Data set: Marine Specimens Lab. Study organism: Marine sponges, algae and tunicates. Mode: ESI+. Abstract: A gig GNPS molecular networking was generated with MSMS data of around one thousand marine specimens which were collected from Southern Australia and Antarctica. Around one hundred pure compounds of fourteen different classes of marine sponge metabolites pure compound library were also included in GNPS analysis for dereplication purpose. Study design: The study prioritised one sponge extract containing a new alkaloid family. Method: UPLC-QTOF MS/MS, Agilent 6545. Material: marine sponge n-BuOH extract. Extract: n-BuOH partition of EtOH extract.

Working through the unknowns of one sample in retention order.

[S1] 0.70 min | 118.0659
{51.023, 14} = C4H3+,
{55.934, 9},
{56.964, 8},
{58.065, 100},
{59.073, 6},
{61.012, 4},
{63.025, 10},
{65.039, 87} = C5H5+,
{66.042, 13},
{72.937, 5},
{74.921, 5},
{77.037, 5} = C6H5+,
{89.039, 5} = C7H5+,
{90.044, 7},
{91.054, 60} = C7H7+,
{92.058, 12},
{93.056, 5}
Call: The ion is C8H8N+. Class: Indoles and derivatives. Confidence 1.00.

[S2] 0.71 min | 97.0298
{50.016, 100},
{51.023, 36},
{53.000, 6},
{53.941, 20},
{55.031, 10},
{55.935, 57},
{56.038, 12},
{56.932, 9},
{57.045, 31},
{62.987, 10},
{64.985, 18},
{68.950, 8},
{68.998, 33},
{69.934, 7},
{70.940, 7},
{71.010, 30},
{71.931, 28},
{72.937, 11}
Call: Precursor loses C2H4 to 68.998, CH2O2 to 51.023. Low-mass fragments fit 51.023 C4H3+. No confident formula. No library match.

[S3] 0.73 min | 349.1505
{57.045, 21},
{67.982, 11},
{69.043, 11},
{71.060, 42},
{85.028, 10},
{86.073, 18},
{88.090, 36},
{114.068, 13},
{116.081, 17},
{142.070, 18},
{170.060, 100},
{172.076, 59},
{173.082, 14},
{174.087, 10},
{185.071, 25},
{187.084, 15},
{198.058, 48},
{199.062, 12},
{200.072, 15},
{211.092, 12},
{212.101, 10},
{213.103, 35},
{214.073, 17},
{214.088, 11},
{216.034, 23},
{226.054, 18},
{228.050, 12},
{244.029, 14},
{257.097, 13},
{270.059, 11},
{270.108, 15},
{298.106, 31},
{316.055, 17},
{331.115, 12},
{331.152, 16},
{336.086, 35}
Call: Low-mass fragments fit 71.060 C3H7N2+, 69.043 C3H5N2+, 57.045 C2H5N2+. No confident formula. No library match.

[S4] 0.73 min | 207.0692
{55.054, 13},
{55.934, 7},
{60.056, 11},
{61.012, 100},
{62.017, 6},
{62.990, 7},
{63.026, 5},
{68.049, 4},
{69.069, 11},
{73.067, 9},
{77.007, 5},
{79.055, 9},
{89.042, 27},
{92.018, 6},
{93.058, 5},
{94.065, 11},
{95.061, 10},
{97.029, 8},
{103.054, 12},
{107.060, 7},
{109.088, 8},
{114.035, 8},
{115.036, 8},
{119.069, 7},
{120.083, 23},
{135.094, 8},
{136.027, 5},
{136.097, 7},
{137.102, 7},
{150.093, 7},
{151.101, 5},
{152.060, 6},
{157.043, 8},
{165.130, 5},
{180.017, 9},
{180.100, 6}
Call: Ranked ion formulas (unconfirmed): C9H11N4S+ (57% of fragment height); C8H15O4S+ (52% of fragment height). If C9H11N4S+: assigned ions: 107.060 C6H7N2+, 95.061 C5H7N2+, 94.065 C6H8N+, 79.055 C6H7+, 69.069 C5H9+, 68.049 C4H6N+, 63.026 C2H7S+, 61.012 C2H5S+, 55.054 C4H7+. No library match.

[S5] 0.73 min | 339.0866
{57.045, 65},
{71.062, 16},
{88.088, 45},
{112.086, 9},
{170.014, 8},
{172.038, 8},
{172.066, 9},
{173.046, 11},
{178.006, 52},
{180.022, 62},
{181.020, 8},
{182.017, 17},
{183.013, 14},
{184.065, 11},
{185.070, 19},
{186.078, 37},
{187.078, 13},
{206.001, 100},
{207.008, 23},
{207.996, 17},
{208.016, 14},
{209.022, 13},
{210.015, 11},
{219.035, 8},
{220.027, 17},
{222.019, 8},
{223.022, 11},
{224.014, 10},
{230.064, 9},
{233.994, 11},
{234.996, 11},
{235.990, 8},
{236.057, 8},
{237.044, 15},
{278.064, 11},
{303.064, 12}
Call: Precursor loses 2 H2O to 303.064. Low-mass fragments fit 88.088 C3H10N3+, 57.045 C2H5N2+. No confident formula. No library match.

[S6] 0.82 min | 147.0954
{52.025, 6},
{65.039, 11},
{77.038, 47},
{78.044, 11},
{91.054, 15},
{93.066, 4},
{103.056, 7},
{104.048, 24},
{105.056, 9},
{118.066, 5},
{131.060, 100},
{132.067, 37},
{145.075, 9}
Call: No confident formula. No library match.

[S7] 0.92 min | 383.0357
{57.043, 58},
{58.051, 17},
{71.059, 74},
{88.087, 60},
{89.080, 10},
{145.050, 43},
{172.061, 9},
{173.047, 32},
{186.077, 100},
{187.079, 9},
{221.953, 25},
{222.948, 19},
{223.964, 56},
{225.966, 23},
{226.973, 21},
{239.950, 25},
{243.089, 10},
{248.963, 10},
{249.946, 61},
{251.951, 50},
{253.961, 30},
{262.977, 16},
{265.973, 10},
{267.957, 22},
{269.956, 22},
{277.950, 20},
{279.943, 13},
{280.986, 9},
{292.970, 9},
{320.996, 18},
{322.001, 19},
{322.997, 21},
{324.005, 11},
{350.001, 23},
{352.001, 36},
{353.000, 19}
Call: Low-mass fragments fit 88.087 C3H10N3+, 71.059 C3H7N2+, 57.043 C2H5N2+. No confident formula. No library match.

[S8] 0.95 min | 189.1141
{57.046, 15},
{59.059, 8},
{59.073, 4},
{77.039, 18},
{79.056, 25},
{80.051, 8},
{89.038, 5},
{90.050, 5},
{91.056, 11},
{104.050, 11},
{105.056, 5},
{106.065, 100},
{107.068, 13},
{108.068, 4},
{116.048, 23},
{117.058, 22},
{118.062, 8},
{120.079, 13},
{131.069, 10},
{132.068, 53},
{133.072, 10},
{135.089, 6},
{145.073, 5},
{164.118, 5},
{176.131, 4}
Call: Low-mass fragments fit 104.050 C7H6N+. Ranked ion formulas (unconfirmed): C10H13N4+ (44% of fragment height). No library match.

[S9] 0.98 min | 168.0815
{51.023, 13} = C4H3+,
{55.933, 5},
{56.052, 5},
{57.044, 9},
{62.018, 6},
{65.038, 9} = C5H5+,
{69.032, 12},
{71.931, 5},
{75.027, 4},
{77.038, 8} = C6H5+,
{81.056, 9},
{84.043, 9},
{89.039, 30} = C7H5+,
{90.899, 5},
{91.055, 19} = C7H7+,
{91.964, 17},
{92.036, 12},
{115.054, 85} = C9H7+,
{116.061, 6},
{124.114, 10},
{126.047, 8},
{128.055, 21},
{130.064, 10} = C9H8N+,
{139.054, 100} = C11H7+,
{140.061, 62},
{141.070, 15} = C11H9+,
{152.046, 6},
{166.065, 59}
Call: Best ion formula, uncertain: C12H10N+. Confidence 0.69.

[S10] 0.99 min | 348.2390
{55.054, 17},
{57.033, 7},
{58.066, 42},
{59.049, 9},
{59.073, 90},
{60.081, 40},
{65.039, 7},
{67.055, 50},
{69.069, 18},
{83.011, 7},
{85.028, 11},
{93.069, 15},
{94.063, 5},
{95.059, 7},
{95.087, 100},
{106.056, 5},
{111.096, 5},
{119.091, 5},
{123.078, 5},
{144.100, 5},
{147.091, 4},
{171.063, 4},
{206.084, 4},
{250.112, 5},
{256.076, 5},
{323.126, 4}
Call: Low-mass fragments fit 95.087 C7H11+, 85.028 C4H5O2+, 69.069 C5H9+, 67.055 C5H7+, 65.039 C5H5+, 60.081 C3H10N+, 59.049 C3H7O+, 58.066 C3H8N+, 57.033 C3H5O+, 55.054 C4H7+. Ranked ion formulas (unconfirmed): C17H34NO6+ (80% of fragment height). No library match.

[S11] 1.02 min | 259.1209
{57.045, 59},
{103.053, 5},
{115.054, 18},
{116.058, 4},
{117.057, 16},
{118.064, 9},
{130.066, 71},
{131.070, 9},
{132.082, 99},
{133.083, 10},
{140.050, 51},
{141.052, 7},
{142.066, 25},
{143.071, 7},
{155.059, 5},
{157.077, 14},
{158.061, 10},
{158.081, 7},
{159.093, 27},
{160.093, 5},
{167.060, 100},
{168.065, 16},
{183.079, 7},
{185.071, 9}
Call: Possibly a dimer of the ion at 130.066. Low-mass fragments fit 142.066 C10H8N+, 132.082 C9H10N+, 115.054 C9H7+, 57.045 C2H5N2+. No confident formula. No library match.

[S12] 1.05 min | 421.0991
{55.018, 4} = C3H3O+,
{60.055, 7},
{70.067, 9} = C4H8N+,
{98.060, 22} = C5H8NO+,
{99.059, 4},
{100.076, 5} = C5H10NO+,
{110.058, 10},
{112.086, 19} = C5H10N3+,
{113.071, 14} = C5H9N2O+,
{115.084, 11},
{125.030, 5},
{125.071, 20} = C6H9N2O+,
{126.072, 7},
{130.065, 6} = C9H8N+,
{137.072, 10},
{152.089, 6},
{153.065, 49} = C7H9N2O2+,
{155.081, 100} = C7H11N2O2+,
{156.070, 6},
{156.085, 7},
{157.068, 6},
{169.051, 9} = C9H5N4+,
{176.067, 4},
{197.100, 10},
{207.976, 65} = C9H7BrN+,
{209.974, 71},
{236.994, 6},
{247.970, 11} = C11H7BrNO+,
{249.747, 4},
{249.969, 11},
{250.966, 5} = C7H4BrN6+,
{304.122, 5},
{317.033, 5} = C9H14BrN6O2+,
{336.055, 6},
{362.056, 10},
{364.045, 17}
Call: Tentatively 8,9-Dihydrobarettin, NC(N)=NCCCC1NC(=O)C(Cc2c[nH]c3cc(Br)ccc23)NC1=O or a related isomer (C17H21BrN6O2, [M+H]+). Class: Indoles and derivatives. Confidence 0.52.
Chance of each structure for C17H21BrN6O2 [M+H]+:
- 8,9-Dihydrobarettin, NC(N)=NCCCC1NC(=O)C(Cc2c[nH]c3cc(Br)ccc23)NC1=O (43%)
- none of these (57%)

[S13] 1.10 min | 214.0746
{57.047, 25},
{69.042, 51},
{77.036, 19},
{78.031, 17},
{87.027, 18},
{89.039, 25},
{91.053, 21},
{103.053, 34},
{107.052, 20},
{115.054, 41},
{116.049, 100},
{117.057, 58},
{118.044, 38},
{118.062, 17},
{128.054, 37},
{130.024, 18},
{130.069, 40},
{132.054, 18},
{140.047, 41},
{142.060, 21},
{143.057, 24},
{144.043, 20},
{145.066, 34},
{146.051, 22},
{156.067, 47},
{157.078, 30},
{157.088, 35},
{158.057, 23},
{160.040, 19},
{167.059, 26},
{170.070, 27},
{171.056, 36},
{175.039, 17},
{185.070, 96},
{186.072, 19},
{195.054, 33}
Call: Low-mass fragments fit 89.039 C7H5+. No confident formula. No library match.

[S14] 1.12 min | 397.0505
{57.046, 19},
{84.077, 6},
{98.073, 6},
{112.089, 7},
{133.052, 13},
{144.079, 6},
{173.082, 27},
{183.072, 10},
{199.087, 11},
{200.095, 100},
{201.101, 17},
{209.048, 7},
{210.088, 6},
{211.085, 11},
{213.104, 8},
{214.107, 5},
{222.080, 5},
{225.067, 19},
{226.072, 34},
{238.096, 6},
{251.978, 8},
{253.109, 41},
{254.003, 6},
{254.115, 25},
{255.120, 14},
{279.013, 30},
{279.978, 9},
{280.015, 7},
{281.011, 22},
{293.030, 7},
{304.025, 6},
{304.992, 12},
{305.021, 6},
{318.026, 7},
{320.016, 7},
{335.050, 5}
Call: Low-mass fragments fit 57.046 C2H5N2+. Ranked ion formulas (unconfirmed): C18H19Cl2N2O2S+ (100% of fragment height). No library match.

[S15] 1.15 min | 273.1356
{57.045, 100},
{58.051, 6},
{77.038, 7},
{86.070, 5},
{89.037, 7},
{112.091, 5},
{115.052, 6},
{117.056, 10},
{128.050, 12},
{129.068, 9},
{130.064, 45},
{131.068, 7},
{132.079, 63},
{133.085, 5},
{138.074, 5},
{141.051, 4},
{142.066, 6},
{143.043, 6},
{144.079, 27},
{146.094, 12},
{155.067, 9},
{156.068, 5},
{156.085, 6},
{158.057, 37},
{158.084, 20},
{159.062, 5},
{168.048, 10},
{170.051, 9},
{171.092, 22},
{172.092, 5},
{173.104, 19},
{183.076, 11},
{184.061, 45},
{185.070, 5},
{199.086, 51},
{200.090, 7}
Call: Low-mass fragments fit 142.066 C10H8N+, 128.050 C9H6N+, 57.045 C2H5N2+. No confident formula. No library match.
